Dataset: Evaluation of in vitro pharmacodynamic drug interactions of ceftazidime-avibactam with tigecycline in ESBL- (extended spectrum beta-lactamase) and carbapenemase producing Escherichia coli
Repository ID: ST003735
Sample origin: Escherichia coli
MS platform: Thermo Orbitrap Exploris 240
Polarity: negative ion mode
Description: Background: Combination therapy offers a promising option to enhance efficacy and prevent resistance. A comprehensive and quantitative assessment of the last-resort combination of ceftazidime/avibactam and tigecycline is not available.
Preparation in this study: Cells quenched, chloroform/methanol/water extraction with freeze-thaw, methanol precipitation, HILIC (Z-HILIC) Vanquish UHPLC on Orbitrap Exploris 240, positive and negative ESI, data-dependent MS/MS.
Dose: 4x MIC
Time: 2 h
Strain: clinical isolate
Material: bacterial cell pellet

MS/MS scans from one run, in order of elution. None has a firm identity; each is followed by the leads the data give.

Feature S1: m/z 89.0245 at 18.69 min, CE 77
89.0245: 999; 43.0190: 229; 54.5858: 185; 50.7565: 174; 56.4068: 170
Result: The ion is C3H5O3-. A better scan would help confirm this.

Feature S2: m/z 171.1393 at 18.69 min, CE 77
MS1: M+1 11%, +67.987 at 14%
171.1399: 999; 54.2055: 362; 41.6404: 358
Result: The ion is C10H19O2-. A better scan would help confirm this.

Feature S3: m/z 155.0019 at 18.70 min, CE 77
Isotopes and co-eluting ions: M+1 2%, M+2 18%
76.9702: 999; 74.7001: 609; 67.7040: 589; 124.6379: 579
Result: Ion formula probably C3H7O5S-. A better scan would help confirm this.

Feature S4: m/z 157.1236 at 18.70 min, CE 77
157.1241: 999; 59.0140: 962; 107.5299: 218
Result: The ion is C9H17O2-. A better scan would help confirm this. Estimated probability 0.98. The spectrum may be mixed.
Assigned peaks: 157.1241 C9H17O2- precursor | 59.0140 C2H3O2-

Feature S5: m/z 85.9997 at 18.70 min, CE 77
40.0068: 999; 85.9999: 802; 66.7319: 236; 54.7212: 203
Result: The ion is CN3O2-. A better scan would help confirm this.

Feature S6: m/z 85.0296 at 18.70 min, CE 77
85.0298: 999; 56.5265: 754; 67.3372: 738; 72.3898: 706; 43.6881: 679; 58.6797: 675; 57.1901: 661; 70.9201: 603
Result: The ion is C4H5O2-. A better scan would help confirm this. Some main peaks are unassigned, so the spectrum may be mixed.

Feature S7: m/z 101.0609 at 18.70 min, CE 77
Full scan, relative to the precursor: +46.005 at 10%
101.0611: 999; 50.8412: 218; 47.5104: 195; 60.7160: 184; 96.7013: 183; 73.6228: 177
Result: The ion is C5H9O2-. A better scan would help confirm this.

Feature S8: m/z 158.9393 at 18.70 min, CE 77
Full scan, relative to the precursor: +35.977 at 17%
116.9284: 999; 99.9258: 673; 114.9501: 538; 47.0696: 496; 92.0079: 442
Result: Likely inorganic or metal-containing ion. Estimated probability 0.65.

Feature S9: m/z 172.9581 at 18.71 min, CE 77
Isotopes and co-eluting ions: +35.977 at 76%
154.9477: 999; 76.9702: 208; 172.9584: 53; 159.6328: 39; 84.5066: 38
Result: Ion formula probably C2H5O5S2-. A better scan would help confirm this. Estimated probability 0.87.
Assigned peaks: 172.9584 C2H5O5S2- precursor | 154.9477 C2H3O4S2- | 76.9702 CHO2S-

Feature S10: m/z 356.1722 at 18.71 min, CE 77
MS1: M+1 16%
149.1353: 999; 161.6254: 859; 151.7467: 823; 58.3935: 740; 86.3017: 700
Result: Ion formula probably C17H26NO7-. A better scan would help confirm this. Some main peaks are unassigned, so the spectrum may be mixed.

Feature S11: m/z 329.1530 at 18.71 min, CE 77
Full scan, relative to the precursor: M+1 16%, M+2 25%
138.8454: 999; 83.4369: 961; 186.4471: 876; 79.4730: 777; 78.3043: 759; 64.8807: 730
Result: Ion formula probably C17H26ClO4-. A better scan would help confirm this. Some main peaks are unassigned, so the spectrum may be mixed.

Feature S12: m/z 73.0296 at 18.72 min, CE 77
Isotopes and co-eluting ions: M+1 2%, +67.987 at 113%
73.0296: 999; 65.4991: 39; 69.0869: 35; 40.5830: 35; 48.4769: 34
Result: The ion is C3H5O2-. A better scan would help confirm this.

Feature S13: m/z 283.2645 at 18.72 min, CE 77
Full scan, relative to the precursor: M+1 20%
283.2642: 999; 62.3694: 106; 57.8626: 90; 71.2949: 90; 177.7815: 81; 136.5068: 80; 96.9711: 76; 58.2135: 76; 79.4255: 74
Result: Ion formula probably C18H35O2-. A better scan would help confirm this.

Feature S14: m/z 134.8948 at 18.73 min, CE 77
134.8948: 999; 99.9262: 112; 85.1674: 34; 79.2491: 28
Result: Likely inorganic or metal-containing ion. A better scan would help confirm this. Estimated probability 0.78.

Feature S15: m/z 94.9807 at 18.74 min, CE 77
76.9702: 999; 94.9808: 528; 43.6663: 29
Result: The ion is CH3O3S-. A better scan would help confirm this. Estimated probability 0.98.
Ranked candidates for CH4O3S [M-H]-: 26% Methanesulfonic acid, CS(=O)(=O)O | 5% C=S(=O)(O)O | 3% hydroxymethanesulfinic acid, O=S(O)CO | 66% none of these
Assigned peaks: 94.9808 CH3O3S- precursor | 76.9702 CHO2S-

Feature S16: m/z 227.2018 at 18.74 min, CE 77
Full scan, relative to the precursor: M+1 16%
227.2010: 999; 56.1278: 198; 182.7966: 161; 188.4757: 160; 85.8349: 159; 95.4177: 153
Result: The ion is C14H27O2-. A better scan would help confirm this.

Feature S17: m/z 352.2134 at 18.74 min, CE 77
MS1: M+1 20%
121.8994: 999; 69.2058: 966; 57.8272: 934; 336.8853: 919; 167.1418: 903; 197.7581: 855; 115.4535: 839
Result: Ion formula probably C19H30NO5-. Some main peaks are unassigned, so the spectrum may be mixed.

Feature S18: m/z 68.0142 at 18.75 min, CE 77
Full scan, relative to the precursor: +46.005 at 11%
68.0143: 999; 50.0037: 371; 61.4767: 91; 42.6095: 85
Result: Ion C3H2NO-, likely [M-H]- of C3H3NO; structure open. A better scan would help confirm this. Estimated probability 0.84.
Assigned peaks: 68.0143 C3H2NO- precursor | 50.0037 C3N-

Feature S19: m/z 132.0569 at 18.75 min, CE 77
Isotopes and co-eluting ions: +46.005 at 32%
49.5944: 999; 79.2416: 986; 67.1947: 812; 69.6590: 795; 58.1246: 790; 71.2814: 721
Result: The ion is C7H6N3-. A better scan would help confirm this. Some main peaks are unassigned, so the spectrum may be mixed.

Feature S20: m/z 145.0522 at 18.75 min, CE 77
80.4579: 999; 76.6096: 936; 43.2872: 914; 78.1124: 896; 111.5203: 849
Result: The ion is C7H5N4-. A better scan would help confirm this. Some main peaks are unassigned, so the spectrum may be mixed.

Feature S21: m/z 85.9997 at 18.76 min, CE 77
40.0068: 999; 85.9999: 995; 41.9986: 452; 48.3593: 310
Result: The ion is CN3O2-.

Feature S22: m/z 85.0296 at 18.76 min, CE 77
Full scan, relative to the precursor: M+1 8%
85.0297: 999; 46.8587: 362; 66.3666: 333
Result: The ion is C4H5O2-. A better scan would help confirm this.
